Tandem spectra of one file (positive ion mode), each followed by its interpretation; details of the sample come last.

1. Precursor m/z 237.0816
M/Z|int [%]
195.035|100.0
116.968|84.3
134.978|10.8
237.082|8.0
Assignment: Likely calcium adduct ion: CaC8H21O3S+. Estimated probability 0.93. Retention 24.4 min.

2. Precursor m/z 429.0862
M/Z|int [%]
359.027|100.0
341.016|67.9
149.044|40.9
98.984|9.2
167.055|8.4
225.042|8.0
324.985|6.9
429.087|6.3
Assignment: Likely siloxane background ion. Estimated probability 0.95. Retention 25.1 min.

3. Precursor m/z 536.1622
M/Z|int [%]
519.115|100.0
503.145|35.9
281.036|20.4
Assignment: Likely siloxane background ion. A better scan would help confirm this. Estimated probability 0.93. Retention 23.0 min.

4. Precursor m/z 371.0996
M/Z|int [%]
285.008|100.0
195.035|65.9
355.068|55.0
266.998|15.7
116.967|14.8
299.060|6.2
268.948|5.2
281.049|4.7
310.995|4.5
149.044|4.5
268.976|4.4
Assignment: Likely siloxane background ion. Estimated probability 0.95. Retention 26.6 min.

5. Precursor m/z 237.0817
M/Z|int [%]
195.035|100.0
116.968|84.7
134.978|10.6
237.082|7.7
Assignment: Likely calcium adduct ion: CaC8H21O3S+. Estimated probability 0.93. Retention 23.3 min.

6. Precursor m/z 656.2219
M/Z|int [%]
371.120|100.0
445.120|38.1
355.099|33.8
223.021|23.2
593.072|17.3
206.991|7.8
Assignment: Likely siloxane background ion. A better scan would help confirm this. Estimated probability 0.93. Retention 26.4 min.

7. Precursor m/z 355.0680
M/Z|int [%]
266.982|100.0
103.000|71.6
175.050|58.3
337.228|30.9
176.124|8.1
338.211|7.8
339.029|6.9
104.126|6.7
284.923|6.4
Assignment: Likely siloxane background ion. A better scan would help confirm this. Estimated probability 0.93. Retention 25.1 min.

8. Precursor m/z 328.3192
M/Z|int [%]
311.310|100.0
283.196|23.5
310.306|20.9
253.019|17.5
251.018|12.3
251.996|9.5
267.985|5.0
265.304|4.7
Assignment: Best ion formula, uncertain: C20H42NO2+. Much of the strong signal is not assigned to this ion. Retention 24.9 min.

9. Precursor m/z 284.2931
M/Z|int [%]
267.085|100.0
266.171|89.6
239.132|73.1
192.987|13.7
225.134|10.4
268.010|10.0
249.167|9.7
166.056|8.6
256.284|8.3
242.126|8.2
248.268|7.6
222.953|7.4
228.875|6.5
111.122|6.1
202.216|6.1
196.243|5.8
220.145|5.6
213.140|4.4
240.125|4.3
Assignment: Best ion formula, uncertain: C18H38NO+. Much of the strong signal is not assigned to this ion. Retention 25.2 min.

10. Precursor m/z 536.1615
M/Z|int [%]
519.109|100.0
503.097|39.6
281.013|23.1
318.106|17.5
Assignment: Likely siloxane background ion. A better scan would help confirm this. Estimated probability 0.93. Retention 25.0 min.

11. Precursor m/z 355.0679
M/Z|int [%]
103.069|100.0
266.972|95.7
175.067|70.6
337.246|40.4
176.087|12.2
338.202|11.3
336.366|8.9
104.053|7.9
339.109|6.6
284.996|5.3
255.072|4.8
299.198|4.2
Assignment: Likely siloxane background ion. A better scan would help confirm this. Estimated probability 0.93. Retention 23.9 min.

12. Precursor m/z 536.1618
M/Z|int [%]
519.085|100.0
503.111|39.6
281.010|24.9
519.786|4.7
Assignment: Likely siloxane background ion. A better scan would help confirm this. Estimated probability 0.93. Retention 26.2 min.

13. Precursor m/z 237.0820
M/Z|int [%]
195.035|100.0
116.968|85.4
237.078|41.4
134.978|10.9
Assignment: Likely calcium adduct ion: CaC8H21O3S+. Estimated probability 0.93. Retention 25.5 min.

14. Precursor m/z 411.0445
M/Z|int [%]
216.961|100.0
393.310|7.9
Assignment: Likely inorganic or metal-containing ion. Estimated probability 0.80. Retention 23.1 min.

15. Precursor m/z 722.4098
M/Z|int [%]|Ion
722.410|100.0|C42H57N3NaO6+ precursor
532.275|53.0|C29H39N3NaO5+
213.124|20.4|C13H18NaO+
191.142|2.4|C13H19O+
184.072|2.3|C10H11NNaO+
Assignment: C42H57N3NaO6+; most likely C42H57N3O6 as [M+Na]+. No structure assigned. Class: Benzene and substituted derivatives. Estimated probability 0.89. Retention 25.4 min.
Chance of each structure for C42H57N3O6 [M+Na]+: Antioxidant TH-1790, Cc1cc(C(C)(C)C)c(O)c(C)c1Cn1c(=O)n(Cc2c(C)cc(C(C)(C)C)c(O)c2C)c(=O)n(Cc2c(C)cc(C(C)(C)C)c(O)c2C)c1=O, p=0.30; CCc1cc(Cn2c(=O)n(Cc3cc(CC)c(O)c(C(C)(C)C)c3)c(=O)n(Cc3cc(CC)c(O)c(C(C)(C)C)c3)c2=O)cc(C(C)(C)C)c1O, p=0.04; CC(C)c1cc(Cn2c(=O)n(Cc3cc(C(C)C)c(O)c(C(C)C)c3)c(=O)n(Cc3cc(C(C)C)c(O)c(C(C)C)c3)c2=O)cc(C(C)C)c1O, p=0.04; none of these, p=0.62

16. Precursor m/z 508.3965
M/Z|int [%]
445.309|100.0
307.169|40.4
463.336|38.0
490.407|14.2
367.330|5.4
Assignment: Best ion formula, uncertain: C30H54NO5+. A better scan would help confirm this. Much of the strong signal is not assigned to this ion. Retention 22.9 min.

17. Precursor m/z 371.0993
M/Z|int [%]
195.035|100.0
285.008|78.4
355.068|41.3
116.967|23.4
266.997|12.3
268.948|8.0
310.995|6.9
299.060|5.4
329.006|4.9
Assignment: Likely siloxane background ion. Estimated probability 0.95. Retention 24.4 min.

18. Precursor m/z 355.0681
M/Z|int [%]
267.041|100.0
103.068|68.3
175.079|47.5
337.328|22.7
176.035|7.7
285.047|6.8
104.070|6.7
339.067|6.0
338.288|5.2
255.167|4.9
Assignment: Likely siloxane background ion. A better scan would help confirm this. Estimated probability 0.93. Retention 26.2 min.

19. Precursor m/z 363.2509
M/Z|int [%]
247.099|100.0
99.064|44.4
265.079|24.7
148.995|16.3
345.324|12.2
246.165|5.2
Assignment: The ion is C22H35O4+. A better scan would help confirm this. Much of the strong signal is not assigned to this ion. Retention 22.9 min.

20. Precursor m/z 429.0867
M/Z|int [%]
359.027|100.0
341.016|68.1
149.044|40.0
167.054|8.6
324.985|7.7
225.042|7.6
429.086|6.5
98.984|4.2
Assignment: Likely siloxane background ion. Estimated probability 0.95. Retention 24.0 min.

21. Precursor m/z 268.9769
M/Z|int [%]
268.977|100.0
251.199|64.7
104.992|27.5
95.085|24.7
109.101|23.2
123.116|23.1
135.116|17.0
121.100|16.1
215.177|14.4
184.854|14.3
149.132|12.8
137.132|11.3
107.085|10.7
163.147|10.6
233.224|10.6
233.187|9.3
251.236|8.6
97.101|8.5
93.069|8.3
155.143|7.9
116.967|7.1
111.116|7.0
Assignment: Unassigned. Retention 25.7 min.

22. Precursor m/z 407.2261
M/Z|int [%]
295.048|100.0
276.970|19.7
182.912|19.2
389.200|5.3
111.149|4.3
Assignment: The ion is C20H39O4S2+. A better scan would help confirm this. Much of the strong signal is not assigned to this ion. Retention 25.7 min.

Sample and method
Sample origin: Mus musculus
MS platform: LTQ Orbitrap Velos Pro
Method: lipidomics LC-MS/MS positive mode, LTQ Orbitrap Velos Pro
Material: lung
Time: 1 days
Title: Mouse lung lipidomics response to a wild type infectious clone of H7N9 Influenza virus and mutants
Tags: omics, lipidomics, H7N9
MassIVE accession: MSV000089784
